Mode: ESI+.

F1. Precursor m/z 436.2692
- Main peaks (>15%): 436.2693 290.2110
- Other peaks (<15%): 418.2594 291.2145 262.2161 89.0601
Likely formula C24H37NO6 ([M+H]+, ion C24H38NO6+). Retention time: 242 s.
Peaks: 436.2693: C24H38NO6+ (precursor) | 418.2594: C24H36NO5+ | 290.2110: C18H28NO2+ | 262.2161: C17H28NO+

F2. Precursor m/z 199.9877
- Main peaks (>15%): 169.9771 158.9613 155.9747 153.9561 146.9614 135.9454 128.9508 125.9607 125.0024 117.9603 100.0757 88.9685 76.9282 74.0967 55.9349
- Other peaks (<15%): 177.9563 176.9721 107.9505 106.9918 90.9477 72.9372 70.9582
Reads as inorganic or metal-containing ion. Retention time: 242 s.

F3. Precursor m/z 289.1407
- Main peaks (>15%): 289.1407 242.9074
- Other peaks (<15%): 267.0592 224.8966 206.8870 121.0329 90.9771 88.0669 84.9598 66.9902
Ion formula probably C15H22NaO4+. Another ion of the same compound would help confirm this. Retention time: 244 s.

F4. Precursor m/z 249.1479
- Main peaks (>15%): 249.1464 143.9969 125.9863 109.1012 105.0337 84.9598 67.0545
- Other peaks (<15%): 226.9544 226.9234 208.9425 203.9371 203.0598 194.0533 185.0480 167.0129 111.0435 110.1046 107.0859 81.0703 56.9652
Ion formula C15H21O3+; adduct and structure open. A better scan would help confirm this. Retention time: 244 s.
Peaks: 249.1464: C15H21O3+ (precursor) | 111.0435: C6H7O2+ | 109.1012: C8H13+ | 107.0859: C8H11+ | 105.0337: C7H5O+ | 81.0703: C6H9+ | 67.0545: C5H7+
Chance of each structure for C15H20O3 [M+H]+: Atractylenolide III, C=C1CCCC2(C)CC3(O)OC(=O)C(C)=C3CC12: 0.14 | none of these: 0.86

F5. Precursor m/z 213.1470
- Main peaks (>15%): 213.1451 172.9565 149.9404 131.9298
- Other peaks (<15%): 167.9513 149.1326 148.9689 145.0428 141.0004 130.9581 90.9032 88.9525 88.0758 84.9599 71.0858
Reads as inorganic or metal-containing ion. A better scan would help confirm this. Retention time: 245 s.

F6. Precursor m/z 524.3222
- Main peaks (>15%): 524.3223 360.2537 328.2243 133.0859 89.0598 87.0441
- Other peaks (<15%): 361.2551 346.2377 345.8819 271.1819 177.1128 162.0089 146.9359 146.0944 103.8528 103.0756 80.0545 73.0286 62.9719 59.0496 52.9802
Ion formula probably C28H46NO8+. Retention time: 246 s.
Peaks: 524.3223: C28H46NO8+ (precursor) | 360.2537: C22H34NO3+ | 346.2377: C21H32NO3+ | 103.0756: C5H11O2+ | 87.0441: C4H7O2+ | 73.0286: C3H5O2+ | 59.0496: C3H7O+

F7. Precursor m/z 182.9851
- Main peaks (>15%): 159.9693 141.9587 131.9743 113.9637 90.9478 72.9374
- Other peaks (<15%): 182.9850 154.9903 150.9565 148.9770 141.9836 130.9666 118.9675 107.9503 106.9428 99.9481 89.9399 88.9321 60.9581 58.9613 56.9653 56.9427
Reads as inorganic or metal-containing ion. Retention time: 247 s.

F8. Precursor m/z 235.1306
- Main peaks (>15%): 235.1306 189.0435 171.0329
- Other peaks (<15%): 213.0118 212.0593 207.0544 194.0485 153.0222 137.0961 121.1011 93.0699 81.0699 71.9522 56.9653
Ion formula probably C12H20NaO3+. The call may need more than this one scan. Much of the strong signal is not assigned to this ion. Retention time: 247 s.

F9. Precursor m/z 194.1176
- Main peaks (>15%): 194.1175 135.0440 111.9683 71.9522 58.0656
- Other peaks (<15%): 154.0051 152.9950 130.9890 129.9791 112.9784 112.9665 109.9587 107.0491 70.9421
Likely formula C11H16NO2 ([M]+, ion C11H16NO2+). Retention time: 249 s.

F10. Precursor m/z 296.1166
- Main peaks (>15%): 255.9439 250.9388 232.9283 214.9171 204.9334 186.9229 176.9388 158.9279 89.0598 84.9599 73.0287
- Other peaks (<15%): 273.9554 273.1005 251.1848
Fragments with one fitting formula: 89.0598 C4H9O2+, 73.0287 C3H5O2+. No formula scored well. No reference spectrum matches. Retention time: 250 s.

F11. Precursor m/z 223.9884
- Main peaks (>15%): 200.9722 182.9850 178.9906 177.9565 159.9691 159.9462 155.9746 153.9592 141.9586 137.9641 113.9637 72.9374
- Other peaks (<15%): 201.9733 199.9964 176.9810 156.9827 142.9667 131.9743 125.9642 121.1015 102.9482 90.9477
Reads as inorganic or metal-containing ion. Retention time: 252 s.

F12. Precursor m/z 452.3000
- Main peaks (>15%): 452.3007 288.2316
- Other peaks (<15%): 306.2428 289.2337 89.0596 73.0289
Ion formula probably C25H42NO6+. A better scan would help confirm this. Retention time: 253 s.
Peaks: 452.3007: C25H42NO6+ (precursor) | 306.2428: C19H32NO2+ | 288.2316: C19H30NO+ | 73.0289: C3H5O2+

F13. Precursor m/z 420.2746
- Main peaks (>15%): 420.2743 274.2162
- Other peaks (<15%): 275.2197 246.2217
Ion formula probably C24H38NO5+. A better scan would help confirm this. Retention time: 254 s.
Peaks: 420.2743: C24H38NO5+ (precursor) | 274.2162: C18H28NO+ | 246.2217: C17H28N+

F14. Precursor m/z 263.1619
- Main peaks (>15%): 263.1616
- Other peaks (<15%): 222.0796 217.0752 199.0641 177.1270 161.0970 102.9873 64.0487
Ion formula C14H24NaO3+; adduct and structure open. Another ion of the same compound would help confirm this. Retention time: 254 s.

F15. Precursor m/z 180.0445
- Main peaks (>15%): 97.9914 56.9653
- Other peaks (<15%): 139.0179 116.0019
Probably not a sample metabolite as such: calcium adduct ion, CaC6H10N3O+. Retention time: 254 s.

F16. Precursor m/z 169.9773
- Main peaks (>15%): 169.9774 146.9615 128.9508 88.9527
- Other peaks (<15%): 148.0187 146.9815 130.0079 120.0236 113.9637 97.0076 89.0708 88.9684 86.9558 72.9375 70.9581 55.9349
Reads as inorganic or metal-containing ion. Retention time: 255 s.

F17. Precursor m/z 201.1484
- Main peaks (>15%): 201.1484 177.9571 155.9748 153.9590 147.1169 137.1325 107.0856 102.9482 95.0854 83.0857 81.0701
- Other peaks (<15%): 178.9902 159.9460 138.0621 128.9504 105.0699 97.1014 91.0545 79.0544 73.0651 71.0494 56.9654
Likely formula C11H20O3 ([M+H]+, ion C11H21O3+). Retention time: 255 s.
Peaks: 201.1484: C11H21O3+ (precursor) | 147.1169: C11H15+ | 137.1325: C10H17+ | 107.0856: C8H11+ | 105.0699: C8H9+ | 97.1014: C7H13+ | 95.0854: C7H11+ | 91.0545: C7H7+ | 83.0857: C6H11+ | 81.0701: C6H9+ | 79.0544: C6H7+ | 73.0651: C4H9O+ | 71.0494: C4H7O+

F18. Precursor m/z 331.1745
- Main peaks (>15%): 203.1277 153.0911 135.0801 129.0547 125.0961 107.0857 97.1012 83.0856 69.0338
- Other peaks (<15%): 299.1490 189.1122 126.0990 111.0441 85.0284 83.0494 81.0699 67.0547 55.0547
Likely formula C16H26O7 ([M+H]+, ion C16H27O7+). Retention time: 257 s.
Peaks: 299.1490: C15H23O6+ | 203.1277: C10H19O4+ | 189.1122: C9H17O4+ | 153.0911: C9H13O2+ | 135.0801: C9H11O+ | 129.0547: C6H9O3+ | 125.0961: C8H13O+ | 111.0441: C6H7O2+ | 107.0857: C8H11+ | 97.1012: C7H13+ | 85.0284: C4H5O2+ | 83.0856: C6H11+ | 83.0494: C5H7O+ | 81.0699: C6H9+ | 69.0338: C4H5O+ | 67.0547: C5H7+ | 55.0547: C4H7+
Chance of each structure for C16H26O7 [M+H]+: COC(=O)CCCCCCCC(=O)OC1COC2C(O)COC12 (in silico): 0.19 | none of these: 0.81

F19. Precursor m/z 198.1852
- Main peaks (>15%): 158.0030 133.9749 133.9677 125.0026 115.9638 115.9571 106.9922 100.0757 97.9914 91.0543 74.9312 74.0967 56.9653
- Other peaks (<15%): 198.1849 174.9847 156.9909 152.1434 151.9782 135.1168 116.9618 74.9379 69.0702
Ion formula probably C12H24NO+. Much of the strong signal is not assigned to this ion. Retention time: 259 s.

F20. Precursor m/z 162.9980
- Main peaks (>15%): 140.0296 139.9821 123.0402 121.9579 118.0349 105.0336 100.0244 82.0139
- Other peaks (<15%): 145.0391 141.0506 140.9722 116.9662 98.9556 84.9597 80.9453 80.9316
Reads as inorganic or metal-containing ion. A better scan would help confirm this. Retention time: 260 s.

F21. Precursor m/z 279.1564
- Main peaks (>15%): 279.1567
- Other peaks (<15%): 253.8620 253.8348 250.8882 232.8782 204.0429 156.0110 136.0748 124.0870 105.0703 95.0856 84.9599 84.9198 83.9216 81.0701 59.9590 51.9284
Ion formula probably C14H24NaO4+. A better scan would help confirm this. Retention time: 260 s.

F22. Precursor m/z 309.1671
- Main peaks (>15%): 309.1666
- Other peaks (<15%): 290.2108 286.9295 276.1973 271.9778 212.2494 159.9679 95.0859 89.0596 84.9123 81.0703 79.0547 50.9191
Ion formula probably C12H25N2O7+. Possibly formed in the source. Retention time: 262 s.

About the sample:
MS platform: Q Exactive
This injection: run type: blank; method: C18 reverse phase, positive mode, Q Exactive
Data set: ONR Primary - plasma
Keywords: sleep, GNPS, plasma, metabolomics
